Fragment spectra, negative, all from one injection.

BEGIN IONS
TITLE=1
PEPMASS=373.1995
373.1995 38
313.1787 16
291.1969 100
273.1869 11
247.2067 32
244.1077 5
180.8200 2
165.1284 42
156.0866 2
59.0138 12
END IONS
Precursor loses C2H4O2 to 313.1787. Small ions: 165.1284 C11H17O-, 59.0138 C2H3O2-. Energy setting: 27.5.

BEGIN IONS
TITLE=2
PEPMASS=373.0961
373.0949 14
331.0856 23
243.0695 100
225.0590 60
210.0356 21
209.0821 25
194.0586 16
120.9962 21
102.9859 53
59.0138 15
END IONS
Precursor loses C2H2O to 331.0856. Formula candidates: C16H21O8S- (score 0.90, explains 95%). Top candidate: [M-H]- of C16H22O8S. Under C16H21O8S-: fragment formulas: 331.0856 C14H19O7S-, 243.0695 C11H15O4S-, 225.0590 C11H13O3S-, 209.0821 C11H13O4-, 120.9962 C3H5O3S-, 102.9859 C3H3O2S-, 59.0138 C2H3O2-. Energy setting: 27.5.

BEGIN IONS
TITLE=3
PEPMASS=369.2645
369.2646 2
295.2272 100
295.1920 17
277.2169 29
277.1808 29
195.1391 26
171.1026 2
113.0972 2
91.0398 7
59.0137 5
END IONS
Ion formula C21H37O5-; adduct and structure open. Energy setting: 27.5.

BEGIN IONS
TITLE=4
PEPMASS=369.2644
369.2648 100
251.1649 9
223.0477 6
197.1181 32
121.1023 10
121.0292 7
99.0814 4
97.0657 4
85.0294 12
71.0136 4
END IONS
Ion formula probably C21H37O5-. (p = 0.81). Energy setting: 27.5.
Fragment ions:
- 71.0136: C3H3O2-
- 85.0294: C4H5O2-
- 97.0657: C6H9O-
- 99.0814: C6H11O-
- 121.0292: C7H5O2-
- 121.1023: C9H13-
- 197.1181: C11H17O3-
- 251.1649: C15H23O3-
- 369.2648: C21H37O5- (precursor)

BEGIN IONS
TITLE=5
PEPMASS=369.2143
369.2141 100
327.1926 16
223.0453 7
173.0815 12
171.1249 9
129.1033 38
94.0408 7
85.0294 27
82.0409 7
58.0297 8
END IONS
Small ions: 171.1249 C7H15N4O-, 129.1033 C6H13N2O-, 94.0408 C4H4N3-, 85.0294 C4H5O2-, 82.0409 C3H4N3-, 58.0297 C2H4NO-. Formula candidates: C17H29N4O5- (score 0.41, explains 88%). Energy setting: 27.5.

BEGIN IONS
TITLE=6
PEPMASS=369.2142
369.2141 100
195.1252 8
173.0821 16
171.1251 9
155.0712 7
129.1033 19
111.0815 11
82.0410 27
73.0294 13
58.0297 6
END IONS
Formula candidates: C17H29N4O5- (score 0.66, explains 94%). Under C17H29N4O5-: main product ions: 195.1252 C9H15N4O-, 173.0821 C8H13O4-, 171.1251 C7H15N4O-, 155.0712 C8H11O3-, 129.1033 C6H13N2O-, 111.0815 C7H11O-, 82.0410 C3H4N3-, 73.0294 C3H5O2-, 58.0297 C2H4NO-. Energy setting: 27.5.

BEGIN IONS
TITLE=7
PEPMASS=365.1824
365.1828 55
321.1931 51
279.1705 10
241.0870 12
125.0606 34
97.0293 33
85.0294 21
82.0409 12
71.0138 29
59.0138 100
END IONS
Ion formula probably C16H29O9-. (p = 0.63). Energy setting: 27.5.
Fragment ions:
- 59.0138: C2H3O2-
- 71.0138: C3H3O2-
- 85.0294: C4H5O2-
- 97.0293: C5H5O2-
- 125.0606: C7H9O2-
- 321.1931: C15H29O7-
- 365.1828: C16H29O9- (precursor)
Chance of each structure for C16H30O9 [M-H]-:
- 7-Methyl-3-methylene-1,2,6,7-octanetetrol 2-glucoside, C=C(CCC(O)C(C)(C)O)C(CO)OC1OC(CO)C(O)C(O)C1O (0.14)
- p-Menthane-1,2,8,9-tetrol 2-glucoside, CC(O)(CO)C1CCC(C)(O)C(OC2OC(CO)C(O)C(O)C2O)C1 (0.11)
- p-Menthane-1,2,8,9-tetrol 9-glucoside, CC1(O)CCC(C(C)(O)COC2OC(CO)C(O)C(O)C2O)CC1O (0.09)
- C=C(CCC(O)C(C)(C)OC1OC(CO)C(O)C(O)C1O)C(O)CO (0.06)
- C=C(CCC(O)C(C)(C)O)C(O)COC1OC(CO)C(O)C(O)C1O (0.04)
- none of these (0.56)

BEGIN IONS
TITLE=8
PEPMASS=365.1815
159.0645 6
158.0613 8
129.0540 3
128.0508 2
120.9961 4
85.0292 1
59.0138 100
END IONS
Likely formula C16H30O9 ([M-H]-, ion C16H29O9-). (p = 0.81). Energy setting: 27.5.
Fragment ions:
- 59.0138: C2H3O2-

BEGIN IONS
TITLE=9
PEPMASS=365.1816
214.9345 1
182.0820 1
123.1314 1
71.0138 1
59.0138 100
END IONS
Likely formula C16H30O9 ([M-H]-, ion C16H29O9-). (p = 0.80). Energy setting: 27.5.
Fragment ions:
- 59.0138: C2H3O2-

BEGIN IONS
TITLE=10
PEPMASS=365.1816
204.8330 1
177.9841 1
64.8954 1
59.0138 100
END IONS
Likely formula C16H30O9 ([M-H]-, ion C16H29O9-). (p = 0.79). Energy setting: 27.5.
Fragment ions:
- 59.0138: C2H3O2-

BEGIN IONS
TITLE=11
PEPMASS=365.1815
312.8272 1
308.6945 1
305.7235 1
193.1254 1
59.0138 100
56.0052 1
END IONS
Ion formula probably C16H29O9-. (p = 0.86). Energy setting: 27.5.
Fragment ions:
- 59.0138: C2H3O2-

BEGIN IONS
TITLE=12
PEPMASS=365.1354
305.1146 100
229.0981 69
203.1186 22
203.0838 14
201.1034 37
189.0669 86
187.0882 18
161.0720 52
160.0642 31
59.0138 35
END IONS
Ion formula probably C17H21N2O7-. (p = 0.65). Energy setting: 27.5.
Fragment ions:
- 59.0138: C2H3O2-
- 160.0642: C9H8N2O-•
- 161.0720: C9H9N2O-
- 187.0882: C11H11N2O-
- 189.0669: C10H9N2O2-
- 201.1034: C12H13N2O-
- 203.0838: C11H11N2O2-
- 203.1186: C12H15N2O-
- 229.0981: C13H13N2O2-
- 305.1146: C15H17N2O5-

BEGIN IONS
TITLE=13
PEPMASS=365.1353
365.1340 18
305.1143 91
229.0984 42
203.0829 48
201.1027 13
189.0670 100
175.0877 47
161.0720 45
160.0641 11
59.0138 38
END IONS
Ion formula probably C17H21N2O7-. (p = 0.65). Energy setting: 27.5.
Fragment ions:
- 59.0138: C2H3O2-
- 160.0641: C9H8N2O-•
- 161.0720: C9H9N2O-
- 175.0877: C10H11N2O-
- 189.0670: C10H9N2O2-
- 203.0829: C11H11N2O2-
- 229.0984: C13H13N2O2-
- 305.1143: C15H17N2O5-
- 365.1340: C17H21N2O7- (precursor)

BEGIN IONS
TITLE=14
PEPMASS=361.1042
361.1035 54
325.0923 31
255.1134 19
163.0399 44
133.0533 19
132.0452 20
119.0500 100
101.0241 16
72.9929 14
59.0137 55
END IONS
Formula candidates: C17H17N2O7- (score 0.78, explains 84%). Top candidate: [M-H]- of C17H18N2O7. Under C17H17N2O7-: fragment formulas: 163.0399 C9H7O3-, 132.0452 C8H6NO-, 119.0500 C8H7O-, 101.0241 C4H5O3-, 72.9929 C2HO3-, 59.0137 C2H3O2-. Energy setting: 27.5.

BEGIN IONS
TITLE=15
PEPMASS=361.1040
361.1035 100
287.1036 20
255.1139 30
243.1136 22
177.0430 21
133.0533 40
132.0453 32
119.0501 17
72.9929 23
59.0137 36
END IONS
Precursor loses C2H2O3 to 287.1036. Formula candidates: C17H17N2O7- (score 0.80, explains 89%). Top candidate: [M-H]- of C17H18N2O7. Under C17H17N2O7-: assigned ions: 287.1036 C15H15N2O4-, 255.1139 C15H15N2O2-, 243.1136 C14H15N2O2-, 132.0453 C8H6NO-, 119.0501 C8H7O-, 72.9929 C2HO3-, 59.0137 C2H3O2-. Energy setting: 27.5.

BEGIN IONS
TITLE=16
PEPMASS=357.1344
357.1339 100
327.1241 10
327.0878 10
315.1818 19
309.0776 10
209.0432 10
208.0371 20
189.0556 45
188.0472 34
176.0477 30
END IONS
Likely formula C20H22O6 ([M-H]-, ion C20H21O6-). (p = 0.84). Energy setting: 27.5.
Fragment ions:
- 176.0477: C10H8O3-•
- 189.0556: C11H9O3-
- 208.0371: C10H8O5-•
- 309.0776: C18H13O5-
- 327.0878: C18H15O6-
- 327.1241: C19H19O5-
- 357.1339: C20H21O6- (precursor)
Chance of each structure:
- COC1=CC(=CC2COC(c3ccc(O)c(OC)c3)C2CO)C=CC1=O as [M-H]- (0.14)
- Cycloolivil, COc1cc(C2c3cc(O)c(OC)cc3CC(O)(CO)C2CO)ccc1O as [M-H-H2O]- (0.09)
- none of these (0.77)

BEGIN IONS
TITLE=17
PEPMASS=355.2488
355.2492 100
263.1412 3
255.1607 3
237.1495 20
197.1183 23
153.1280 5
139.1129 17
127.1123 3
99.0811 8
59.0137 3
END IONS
Tentatively the lipid FA 20:2;O3 (C20H36O5, [M-H]-). (p = 0.63). Energy setting: 27.5.
Fragment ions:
- 59.0137: C2H3O2-
- 99.0811: C6H11O-
- 127.1123: C8H15O-
- 139.1129: C9H15O-
- 153.1280: C10H17O-
- 197.1183: C11H17O3-
- 237.1495: C14H21O3-
- 255.1607: C14H23O4-
- 355.2492: C20H35O5- (precursor)

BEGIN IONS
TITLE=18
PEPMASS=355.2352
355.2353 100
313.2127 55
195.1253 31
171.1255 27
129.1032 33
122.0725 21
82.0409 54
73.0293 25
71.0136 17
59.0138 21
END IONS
Likely formula C17H32N4O4 ([M-H]-, ion C17H31N4O4-). (p = 0.94). Energy setting: 27.5.
Fragment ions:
- 59.0138: C2H3O2-
- 71.0136: C3H3O2-
- 73.0293: C3H5O2-
- 82.0409: C3H4N3-
- 122.0725: C6H8N3-
- 129.1032: C6H13N2O-
- 171.1255: C7H15N4O-
- 195.1253: C9H15N4O-
- 355.2353: C17H31N4O4- (precursor)

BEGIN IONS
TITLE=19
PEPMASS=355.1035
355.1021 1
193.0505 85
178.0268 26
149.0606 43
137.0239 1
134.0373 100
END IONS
[M-H]- of C16H20O9; a weak lead is COc1cc(C=CC(=O)O)ccc1OC1OC(CO)C(O)C(O)C1O or something close to it. (p = 0.51). Energy setting: 27.5.
Fragment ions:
- 134.0373: C8H6O2-•
- 149.0606: C9H9O2-
- 178.0268: C9H6O4-•
- 193.0505: C10H9O4-
- 355.1021: C16H19O9- (precursor)
Chance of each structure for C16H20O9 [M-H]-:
- COc1cc(C=CC(=O)O)ccc1OC1OC(CO)C(O)C(O)C1O (0.37)
- Feruloyl Hexoside, COc1cc(C=CC(=O)OC2OC(CO)C(O)C(O)C2O)ccc1O (0.19)
- COc1ccc(C=CC(=O)O)cc1OC1OC(CO)C(O)C(O)C1O (0.09)
- HY-N2723, COc1cc(C=CC(=O)OCC2OC(O)C(O)C(O)C2O)ccc1O (0.06)
- 1-O-2'-Hydroxy-4'-methoxycinnamoyl-b-glucose, COc1ccc(C=CC(=O)OC2OC(CO)C(O)C(O)C2O)c(O)c1 (0.04)
- none of these (0.25)

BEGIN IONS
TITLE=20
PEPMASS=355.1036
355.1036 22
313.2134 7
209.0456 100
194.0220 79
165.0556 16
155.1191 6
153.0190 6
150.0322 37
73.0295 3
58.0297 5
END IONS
Likely formula C16H20O9 ([M-H]-, ion C16H19O9-). (p = 0.87). Energy setting: 27.5.
Fragment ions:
- 150.0322: C8H6O3-•
- 153.0190: C7H5O4-
- 165.0556: C9H9O3-
- 194.0220: C9H6O5-•
- 209.0456: C10H9O5-
- 355.1036: C16H19O9- (precursor)

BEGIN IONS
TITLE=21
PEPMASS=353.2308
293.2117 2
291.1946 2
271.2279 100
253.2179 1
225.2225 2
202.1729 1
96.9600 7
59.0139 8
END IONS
Ion formula probably C20H33O5-. (p = 0.70). Energy setting: 27.5.
Fragment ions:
- 59.0139: C2H3O2-
- 271.2279: C16H31O3-

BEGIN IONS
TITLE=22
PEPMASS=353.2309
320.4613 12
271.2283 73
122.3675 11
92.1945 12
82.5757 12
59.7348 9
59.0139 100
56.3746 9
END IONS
Ion formula probably C20H33O5-. (p = 0.70). Energy setting: 27.5.
Fragment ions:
- 59.0139: C2H3O2-
- 271.2283: C16H31O3-

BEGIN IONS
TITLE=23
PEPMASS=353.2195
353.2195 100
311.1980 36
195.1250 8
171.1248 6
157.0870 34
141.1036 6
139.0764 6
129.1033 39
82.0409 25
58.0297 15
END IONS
Ion formula probably C17H29N4O4-. (p = 0.90). Energy setting: 27.5.
Fragment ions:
- 58.0297: C2H4NO-
- 82.0409: C3H4N3-
- 129.1033: C6H13N2O-
- 139.0764: C8H11O2-
- 141.1036: C7H13N2O-
- 157.0870: C8H13O3-
- 171.1248: C7H15N4O-
- 195.1250: C9H15N4O-
- 311.1980: C16H27N2O4-
- 353.2195: C17H29N4O4- (precursor)

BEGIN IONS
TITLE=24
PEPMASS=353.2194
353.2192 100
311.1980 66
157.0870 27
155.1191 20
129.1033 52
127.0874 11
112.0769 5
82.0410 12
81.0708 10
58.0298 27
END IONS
Ion formula probably C17H29N4O4-. (p = 0.90). Energy setting: 27.5.
Fragment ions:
- 58.0298: C2H4NO-
- 81.0708: C6H9-
- 82.0410: C3H4N3-
- 112.0769: C6H10NO-
- 127.0874: C6H11N2O-
- 129.1033: C6H13N2O-
- 155.1191: C8H15N2O-
- 157.0870: C8H13O3-
- 311.1980: C16H27N2O4-
- 353.2192: C17H29N4O4- (precursor)

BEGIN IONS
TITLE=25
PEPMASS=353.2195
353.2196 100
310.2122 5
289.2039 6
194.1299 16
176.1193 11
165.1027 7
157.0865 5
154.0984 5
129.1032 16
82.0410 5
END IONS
Ion formula probably C17H29N4O4-. (p = 0.84). Energy setting: 27.5.
Fragment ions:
- 82.0410: C3H4N3-
- 129.1032: C6H13N2O-
- 154.0984: C7H12N3O-
- 157.0865: C8H13O3-
- 165.1027: C9H13N2O-
- 176.1193: C10H14N3-
- 194.1299: C10H16N3O-
- 289.2039: C16H25N4O-
- 353.2196: C17H29N4O4- (precursor)

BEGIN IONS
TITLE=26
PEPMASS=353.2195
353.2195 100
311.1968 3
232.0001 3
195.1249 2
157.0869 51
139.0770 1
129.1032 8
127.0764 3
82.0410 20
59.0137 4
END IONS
Formula candidates: C17H29N4O4- (score 0.79, explains 79%). Under C17H29N4O4-: assigned ions: 195.1249 C9H15N4O-, 157.0869 C8H13O3-, 129.1032 C6H13N2O-, 127.0764 C7H11O2-, 82.0410 C3H4N3-, 59.0137 C2H3O2-. Energy setting: 27.5.

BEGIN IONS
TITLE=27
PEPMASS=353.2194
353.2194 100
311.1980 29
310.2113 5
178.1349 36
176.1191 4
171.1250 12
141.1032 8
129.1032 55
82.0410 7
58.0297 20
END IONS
Formula candidates: C17H29N4O4- (score 0.78, explains 96%). Under C17H29N4O4-: main product ions: 311.1980 C16H27N2O4-, 178.1349 C10H16N3-, 176.1191 C10H14N3-, 171.1250 C7H15N4O-, 141.1032 C7H13N2O-, 129.1032 C6H13N2O-, 82.0410 C3H4N3-, 58.0297 C2H4NO-. Energy setting: 27.5.

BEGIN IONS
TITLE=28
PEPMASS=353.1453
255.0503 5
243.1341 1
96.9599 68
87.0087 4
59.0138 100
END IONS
Ion formula probably C14H25O10-. (p = 0.89). Energy setting: 27.5.
Fragment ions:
- 59.0138: C2H3O2-
- 87.0087: C3H3O3-

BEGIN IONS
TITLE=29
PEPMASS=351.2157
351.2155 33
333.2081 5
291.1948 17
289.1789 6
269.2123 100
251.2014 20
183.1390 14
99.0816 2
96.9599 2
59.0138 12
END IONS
Ion formula probably C20H31O5-. (p = 0.71). Energy setting: 27.5.
Fragment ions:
- 59.0138: C2H3O2-
- 183.1390: C11H19O2-
- 251.2014: C16H27O2-
- 269.2123: C16H29O3-
- 333.2081: C20H29O4-
- 351.2155: C20H31O5- (precursor)

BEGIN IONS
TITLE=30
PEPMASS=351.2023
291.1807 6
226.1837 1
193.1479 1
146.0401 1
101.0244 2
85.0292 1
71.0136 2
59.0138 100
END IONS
[M+CH3COO]- of C14H28O6; probably Octyl beta-D-glucopyranoside, CCCCCCCCOC1OC(CO)C(O)C(O)C1O or a near isomer. (p = 0.71). Energy setting: 27.5.
Fragment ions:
- 59.0138: C2H3O2-
Chance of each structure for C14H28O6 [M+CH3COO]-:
- Octyl beta-D-glucopyranoside, CCCCCCCCOC1OC(CO)C(O)C(O)C1O (0.30)
- CCCCCC(CC)OC1OC(CO)C(O)C(O)C1O (0.03)
- none of these (0.67)

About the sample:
Source given for the study: Selaginella moellendorffii
MS platform: Q Exactive
Data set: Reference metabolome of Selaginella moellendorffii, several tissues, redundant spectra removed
